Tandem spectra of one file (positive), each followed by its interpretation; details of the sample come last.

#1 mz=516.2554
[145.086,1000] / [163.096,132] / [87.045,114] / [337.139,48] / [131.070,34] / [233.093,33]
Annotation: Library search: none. Ranked ion formulas (unconfirmed): C23H38N3O10+ (83% of fragment height). Fragments with one fitting formula: 145.086 C7H13O3+, 87.045 C4H7O2+. It comes off at 9.0 min.

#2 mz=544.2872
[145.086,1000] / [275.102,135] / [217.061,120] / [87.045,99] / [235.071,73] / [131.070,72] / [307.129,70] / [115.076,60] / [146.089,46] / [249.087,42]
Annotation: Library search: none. Formula: undetermined. Fragments with one fitting formula: 145.086 C7H13O3+, 131.070 C6H11O3+, 115.076 C6H11O2+, 87.045 C4H7O2+. It comes off at 9.0 min.

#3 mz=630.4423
[131.070,1000] (C6H11O3+) / [145.086,210] (C7H13O3+) / [103.076,145] (C5H11O2+) / [117.091,111] (C6H13O2+) / [115.076,65] (C6H11O2+) / [175.133,49] (C9H19O3+) / [189.112,42] (C9H17O4+)
Annotation: Ion C30H64NO12+, likely [M+NH4]+ of C30H60O12; structure open. (p = 0.90). It comes off at 9.0 min.

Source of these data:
Source given for the study: environmental samples
Acquired on: Q Exactive
Preparation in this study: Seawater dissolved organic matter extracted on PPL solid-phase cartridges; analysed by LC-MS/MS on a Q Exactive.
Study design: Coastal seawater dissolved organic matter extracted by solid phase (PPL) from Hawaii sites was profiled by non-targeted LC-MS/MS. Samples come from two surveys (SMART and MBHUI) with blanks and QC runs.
This injection: setting: coastal survey (MBHUI); extract: PPL solid phase extraction; material: seawater dissolved organic matter (PPL extract)
Data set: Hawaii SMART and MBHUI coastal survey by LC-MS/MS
Keywords: DOM, Hawaii, Non-targeted LC-MS/MS
